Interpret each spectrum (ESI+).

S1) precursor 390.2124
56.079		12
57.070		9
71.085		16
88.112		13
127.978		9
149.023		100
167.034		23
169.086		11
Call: Low-mass fragments fit 169.086 C9H13O3+, 88.112 C5H14N+, 71.085 C5H11+, 57.070 C4H9+. No confident formula. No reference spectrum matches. The spectrum may be mixed. Retention 13.5 min. Energy setting: 30.

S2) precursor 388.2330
50.974		30
67.885		32
88.112		100 C5H14N+
91.933		30
147.071		28
196.060		36 C9H10NO4+ (loss of C10H24O3)
Call: Ion formula probably C19H34NO7+. This ion alone may not settle the call. The spectrum may be mixed. Retention 13.4 min. Energy setting: 30.

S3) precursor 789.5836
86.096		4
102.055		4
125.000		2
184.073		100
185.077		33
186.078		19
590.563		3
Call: Ion formula probably C43H83NO9P+. The spectrum may be mixed. Retention 13.5 min. Energy setting: 30.

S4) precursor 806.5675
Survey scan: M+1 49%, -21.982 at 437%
184.073		100 C5H15NO4P+
192.040		13
248.190		7
494.355		8
642.146		7
744.589		7
806.564		33 C46H81NO8P+ precursor
Call: C46H81NO8P+; most likely C46H80NO8P as [M+H]+. No structure assigned. Class: Glycerophospholipids. A better scan would help confirm this. Retention 13.5 min. Energy setting: 30.

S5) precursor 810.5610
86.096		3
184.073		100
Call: Ion formula probably C43H82NNaO9P+. This ion alone may not settle the call. The spectrum may be mixed. Retention 13.5 min. Energy setting: 30.

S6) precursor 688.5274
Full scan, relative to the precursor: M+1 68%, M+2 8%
89.059		10
95.086		13 C7H11+
123.117		10 C9H15+
133.087		12
201.207		8
299.258		100 C18H35O3+
376.737		7
390.275		15 C20H41NO4P+
513.249		8
Call: Ion formula probably C38H75NO7P+. Retention 13.5 min. Energy setting: 30.

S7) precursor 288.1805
88.076		45 C4H10NO+
104.071		18 C4H10NO2+ (loss of C10H16O3)
106.086		100 C4H12NO2+ (loss of C10H14O3)
129.173		16
149.895		20
227.200		33
244.185		16
Call: Ion formula C14H26NO5+; adduct and structure open. A better scan would help confirm this. The spectrum may be mixed. Retention 13.5 min. Energy setting: 30.

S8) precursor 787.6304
86.096		3
184.073		100 C5H15NO4P+
185.077		12
Call: Ion formula probably C44H88N2O7P+. The spectrum may be mixed. Retention 13.5 min. Energy setting: 30.

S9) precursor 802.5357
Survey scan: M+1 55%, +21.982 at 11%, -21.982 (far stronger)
120.966		35
164.008		56 C2H8NNaO4P+
184.073		53
185.077		14
186.077		11
355.319		12
446.930		7
510.612		7
639.532		11
661.515		100
759.492		19 C42H73NaO8P+ (loss of C2H5N)
802.541		9 C44H78NNaO8P+ precursor
Call: Ion formula probably C44H78NNaO8P+. Class: Glycerophospholipids. Retention 13.5 min. Energy setting: 30.

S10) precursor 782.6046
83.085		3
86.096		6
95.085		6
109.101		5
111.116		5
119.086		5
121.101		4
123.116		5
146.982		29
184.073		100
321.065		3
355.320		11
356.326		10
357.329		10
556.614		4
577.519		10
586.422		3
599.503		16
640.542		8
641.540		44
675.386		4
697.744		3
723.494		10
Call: Low-mass fragments fit 119.086 C9H11+, 95.085 C7H11+, 86.096 C5H12N+. No confident formula. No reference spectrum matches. The spectrum may be mixed. Retention 13.4 min. Energy setting: 30.

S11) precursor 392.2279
57.070		11 C4H9+
71.086		17 C5H11+
88.112		11 C5H14N+
95.102		6
97.065		7 C6H9O+
149.023		100 C8H5O3+
150.026		47
167.034		14 C8H7O4+
199.254		6
248.169		5
340.891		6
374.260		6
Call: Ion formula probably C18H34NO8+. This ion alone may not settle the call. The spectrum may be mixed. Retention 13.5 min. Energy setting: 30.

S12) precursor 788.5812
86.096		3
184.073		100 C5H15NO4P+
185.076		21
186.077		7
Call: Ion formula probably C43H83NO9P+. The spectrum may be mixed. Retention 13.5 min. Energy setting: 30.

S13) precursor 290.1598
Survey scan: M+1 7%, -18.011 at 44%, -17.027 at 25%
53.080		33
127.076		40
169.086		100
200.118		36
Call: Ion formula C13H24NO6+; adduct and structure open. A better scan would help confirm this. Retention 13.5 min. Energy setting: 30.

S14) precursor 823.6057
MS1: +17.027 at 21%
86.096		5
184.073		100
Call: Ion formula probably C47H85NO8P+. Retention 13.4 min. Energy setting: 30.

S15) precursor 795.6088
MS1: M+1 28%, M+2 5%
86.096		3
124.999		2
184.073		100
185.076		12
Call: Probably PC O-38:5, C46H84NO7P, as [M+H]+. The selected precursor is its M+1 isotope peak. Retention 13.5 min. Energy setting: 30.

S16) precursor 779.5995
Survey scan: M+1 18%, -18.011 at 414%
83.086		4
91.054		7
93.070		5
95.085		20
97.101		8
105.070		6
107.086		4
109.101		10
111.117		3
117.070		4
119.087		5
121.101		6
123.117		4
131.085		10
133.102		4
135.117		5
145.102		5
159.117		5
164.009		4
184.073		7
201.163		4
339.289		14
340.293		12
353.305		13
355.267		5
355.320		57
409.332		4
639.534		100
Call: Ion formula probably C42H85NO9P+. The selected precursor is its M+1 isotope peak. Retention 13.5 min. Energy setting: 30.

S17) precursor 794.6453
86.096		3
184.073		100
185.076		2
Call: Probably PC 35:0, C43H86NO8P, as [M+NH4]+. The selected precursor is its M+1 isotope peak. The spectrum may be mixed. Retention 13.5 min. Energy setting: 30.

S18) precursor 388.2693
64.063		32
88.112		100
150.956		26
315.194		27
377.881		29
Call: Ion formula probably C20H38NO6+. Some main peaks are unassigned, so the spectrum may be mixed. The spectrum may be mixed. Retention 13.5 min. Energy setting: 30.

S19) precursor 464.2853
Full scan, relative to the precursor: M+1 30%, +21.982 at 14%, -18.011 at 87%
65.012		68
97.065		85 C6H9O+
99.044		100 C5H7O2+
113.873		71
438.995		71
Call: Ion formula probably C22H42NO9+. This ion alone may not settle the call. Retention 13.5 min. Energy setting: 30.

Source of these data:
Species: Caenorhabditis elegans
Mass spectrometer: Thermo Orbitrap ID-X Tribrid
Genotype: wild type
Material: whole worms (day 1 adults)
Method: positive mode lipidomics, C18
Time: day 1 adult
Medium: NGM plates with OP50, 51 mM NaCl
Run details: sample source: C.Elegans tissue
Data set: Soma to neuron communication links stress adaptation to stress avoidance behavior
